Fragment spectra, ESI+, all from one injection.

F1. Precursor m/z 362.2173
56.0246 (rel. 66.55)
99.0440 (rel. 100.00) C5H7O2+
106.0156 (rel. 60.50)
115.0759 (rel. 55.03) C6H11O2+
131.1743 (rel. 62.45)
Result: Ion C17H32NO7+, likely [M+NH4]+ of C17H28O7; structure open. (p = 0.72). Elutes at 897 s. Energy setting: 30.
Candidates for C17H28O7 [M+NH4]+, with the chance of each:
[6-oxo-6-(2-prop-2-enoyloxyethoxy)hexyl] 6-hydroxyhexanoate, C=CC(=O)OCCOC(=O)CCCCCOC(=O)CCCCCO 0.47
not listed 0.53

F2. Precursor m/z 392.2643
57.0698 (rel. 9.91) C4H9+
71.0855 (rel. 12.51) C5H11+
73.0950 (rel. 3.20)
88.1121 (rel. 12.13) C5H14N+
97.0646 (rel. 3.14)
113.0593 (rel. 6.11) C6H9O2+
123.0803 (rel. 3.54)
149.0231 (rel. 100.00) C8H5O3+
150.0266 (rel. 42.09)
167.0340 (rel. 10.67) C8H7O4+
168.0373 (rel. 4.35)
219.1714 (rel. 3.21)
Result: Tentative composition C19H38NO7+. Another ion of the same compound would help confirm this. (p = 0.79) The spectrum may be mixed. Elutes at 897 s. Energy setting: 30.

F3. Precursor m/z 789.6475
85.1008 (rel. 2.22)
86.0963 (rel. 2.05)
102.0549 (rel. 4.09) C4H8NO2+
184.0732 (rel. 100.00) C5H15NO4P+
185.0770 (rel. 5.94)
591.5703 (rel. 4.10) C39H75O3+
Result: Tentative composition C44H90N2O7P+. (p = 0.78) The spectrum may be mixed. Elutes at 897 s. Energy setting: 30.

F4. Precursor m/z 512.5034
59.0602 (rel. 13.87)
83.0587 (rel. 11.41)
89.0597 (rel. 45.34)
106.9073 (rel. 12.66)
115.8851 (rel. 10.76)
133.0860 (rel. 44.46)
256.2640 (rel. 43.87) C16H34NO+
283.2638 (rel. 36.96)
327.1996 (rel. 11.63)
512.5027 (rel. 100.00) C32H66NO3+ (precursor)
Result: Tentative composition C32H66NO3+. A better scan would help confirm this. (p = 0.86) The spectrum may be mixed. Elutes at 897 s. Energy setting: 30.

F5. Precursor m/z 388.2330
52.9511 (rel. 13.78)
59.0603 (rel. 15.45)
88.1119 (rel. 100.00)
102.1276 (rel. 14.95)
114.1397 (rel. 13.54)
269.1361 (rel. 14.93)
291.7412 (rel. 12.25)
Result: Fragments with one fitting formula: 102.1276 C6H16N+, 88.1119 C5H14N+, 59.0603 C2H7N2+. The spectrum may be mixed. Elutes at 898 s. Energy setting: 30.

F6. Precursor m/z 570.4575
88.1114 (rel. 17.82)
89.0593 (rel. 87.30) C4H9O2+
133.0854 (rel. 100.00) C6H13O3+
177.1127 (rel. 31.23) C8H17O4+
256.2401 (rel. 17.04)
Result: Tentative composition C29H64NO9+. A better scan would help confirm this. (p = 0.70). Elutes at 898 s. Energy setting: 30.

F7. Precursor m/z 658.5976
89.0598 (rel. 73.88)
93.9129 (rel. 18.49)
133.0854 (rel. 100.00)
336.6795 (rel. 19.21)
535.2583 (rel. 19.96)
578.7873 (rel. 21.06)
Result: Fragments with one fitting formula: 133.0854 C6H13O3+, 89.0598 C4H9O2+. Often a marker: 133.0854 (polyethylene glycol unit), 89.0598 (polyethylene glycol unit); isomers are possible. The spectrum may be mixed. Elutes at 898 s. Energy setting: 30.

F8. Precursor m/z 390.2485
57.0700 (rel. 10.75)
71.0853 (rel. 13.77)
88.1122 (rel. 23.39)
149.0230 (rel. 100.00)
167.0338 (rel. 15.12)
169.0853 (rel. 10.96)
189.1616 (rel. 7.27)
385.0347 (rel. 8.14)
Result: Fragments with one fitting formula: 88.1122 C5H14N+, 71.0853 C5H11+, 57.0700 C4H9+. Elutes at 899 s. Energy setting: 30.

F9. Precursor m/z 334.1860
88.9192 (rel. 32.45)
94.0662 (rel. 31.23)
97.0647 (rel. 100.00) C6H9O+
98.9338 (rel. 34.23)
101.0596 (rel. 52.93) C5H9O2+
110.0583 (rel. 32.28)
113.0595 (rel. 56.79) C6H9O2+
Result: Tentative composition C15H28NO7+. A better scan would help confirm this. (p = 0.89). Elutes at 899 s. Energy setting: 30.

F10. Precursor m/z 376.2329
59.0604 (rel. 29.81)
74.0965 (rel. 32.76) C4H12N+
81.8837 (rel. 27.00)
88.1120 (rel. 100.00) C5H14N+
97.0647 (rel. 29.66) C6H9O+
99.0434 (rel. 31.08) C5H7O2+
127.1691 (rel. 25.85)
164.1258 (rel. 26.27)
202.9402 (rel. 29.64)
Result: Tentative composition C18H34NO7+. Another ion of the same compound would help confirm this. (p = 0.77). Elutes at 899 s. Energy setting: 30.

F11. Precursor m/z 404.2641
88.1121 (rel. 100.00) C5H14N+
97.0641 (rel. 25.12) C6H9O+
99.0438 (rel. 24.69) C5H7O2+
216.0546 (rel. 23.91)
Result: Tentative composition C20H38NO7+. A better scan would help confirm this. (p = 0.88). Elutes at 899 s. Energy setting: 30.

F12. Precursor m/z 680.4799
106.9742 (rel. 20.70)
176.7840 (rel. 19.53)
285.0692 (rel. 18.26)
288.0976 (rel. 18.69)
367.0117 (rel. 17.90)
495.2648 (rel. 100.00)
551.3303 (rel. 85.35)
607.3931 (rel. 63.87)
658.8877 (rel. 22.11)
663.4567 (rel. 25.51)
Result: Tentative composition C42H67NO4P+. A better scan would help confirm this. Elutes at 899 s. Energy setting: 30.

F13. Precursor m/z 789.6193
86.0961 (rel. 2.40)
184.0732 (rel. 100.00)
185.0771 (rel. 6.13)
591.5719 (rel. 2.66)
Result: [M+H]+ of PC 36:1, C44H86NO8P. What was isolated is the M+1 isotope of that ion. (p = 0.92) The spectrum may be mixed. Elutes at 899 s. Energy setting: 30.

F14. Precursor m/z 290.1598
69.9973 (rel. 21.94)
127.0750 (rel. 33.69) C7H11O2+
169.0862 (rel. 100.00) C9H13O3+
227.1268 (rel. 36.45) C12H19O4+ loss of CH5NO2
Result: Tentative composition C13H24NO6+. (p = 0.53). Elutes at 899 s. Energy setting: 30.
Candidates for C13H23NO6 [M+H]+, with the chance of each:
diethyl 2-[(2S)-4-methyl-1-nitropentan-2-yl]propanedioate, CCOC(=O)C(C(=O)OCC)C(CC(C)C)C[N+](=O)[O-] 0.18
not listed 0.82

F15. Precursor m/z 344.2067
81.0126 (rel. 26.39)
88.1119 (rel. 100.00) C5H14N+
104.9927 (rel. 33.81)
146.8940 (rel. 27.73)
Result: Tentative composition C17H30NO6+. Another ion of the same compound would help confirm this. (p = 0.81) The spectrum may be mixed. Elutes at 899 s. Energy setting: 30.

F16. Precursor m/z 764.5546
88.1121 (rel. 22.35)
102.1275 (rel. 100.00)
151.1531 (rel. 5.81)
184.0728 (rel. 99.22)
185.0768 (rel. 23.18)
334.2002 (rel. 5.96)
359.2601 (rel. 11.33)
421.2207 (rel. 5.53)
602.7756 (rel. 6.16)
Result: Fragments with one fitting formula: 102.1275 C6H16N+, 88.1121 C5H14N+. The spectrum may be mixed. Elutes at 900 s. Energy setting: 30.

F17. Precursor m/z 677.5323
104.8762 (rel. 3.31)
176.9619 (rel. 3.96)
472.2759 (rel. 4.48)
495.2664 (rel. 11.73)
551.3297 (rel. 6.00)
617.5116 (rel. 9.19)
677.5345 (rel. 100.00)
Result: Tentative composition C39H74NaO7+. Another ion of the same compound would help confirm this. Elutes at 900 s. Energy setting: 30.

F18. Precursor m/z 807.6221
184.0729 (rel. 100.00) C5H15NO4P+
230.0415 (rel. 9.77) C5H13NO7P+
582.2656 (rel. 10.55)
591.5833 (rel. 17.76)
Result: Probably PS O-37:1, C43H84NO9P, as [M+NH4]+. (p = 0.72). Elutes at 900 s. Energy setting: 30.

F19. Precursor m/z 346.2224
88.1121 (rel. 100.00) C5H14N+
117.8853 (rel. 64.60)
136.8388 (rel. 64.21)
161.1051 (rel. 68.31)
Result: Tentative composition C17H32NO6+. A better scan would help confirm this. (p = 0.76). Elutes at 900 s. Energy setting: 30.

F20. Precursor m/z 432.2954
52.9367 (rel. 15.67)
59.0604 (rel. 18.88)
74.0964 (rel. 21.47) C4H12N+
88.1118 (rel. 100.00) C5H14N+
246.2103 (rel. 15.30)
Result: Tentative composition C22H42NO7+. A better scan would help confirm this. (p = 0.88) The spectrum may be mixed. Elutes at 901 s. Energy setting: 30.

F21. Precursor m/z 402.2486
59.0605 (rel. 26.88)
88.1122 (rel. 100.00) C5H14N+
99.0439 (rel. 23.60) C5H7O2+
102.1280 (rel. 56.84) C6H16N+
107.9154 (rel. 22.42)
241.1825 (rel. 20.12) C17H23N+•
332.0492 (rel. 22.28)
Result: Tentative composition C20H36NO7+. Another ion of the same compound would help confirm this. (p = 0.67) The spectrum may be mixed. Elutes at 901 s. Energy setting: 30.

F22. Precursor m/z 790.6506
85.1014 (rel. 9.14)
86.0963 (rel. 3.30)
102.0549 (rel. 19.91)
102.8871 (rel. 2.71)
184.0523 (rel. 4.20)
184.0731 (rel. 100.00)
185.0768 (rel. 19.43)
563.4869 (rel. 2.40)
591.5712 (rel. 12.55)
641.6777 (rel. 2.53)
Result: Probably PC O-36:2, C44H86NO7P, as [M+NH4]+. What was isolated is the M+1 isotope of that ion. (p = 0.73) The spectrum may be mixed. Elutes at 901 s. Energy setting: 30.

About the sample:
Organism or sample type: Caenorhabditis elegans
Acquired on: Thermo Orbitrap ID-X Tribrid
Study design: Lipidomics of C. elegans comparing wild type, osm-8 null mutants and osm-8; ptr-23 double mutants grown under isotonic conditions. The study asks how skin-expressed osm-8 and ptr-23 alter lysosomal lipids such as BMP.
Sample: medium: NGM plates with OP50, 51 mM NaCl; genotype: osm-8(dr170) mutant; method: positive mode lipidomics, C18; time: day 1 adult; material: whole worms (day 1 adults)
Dataset: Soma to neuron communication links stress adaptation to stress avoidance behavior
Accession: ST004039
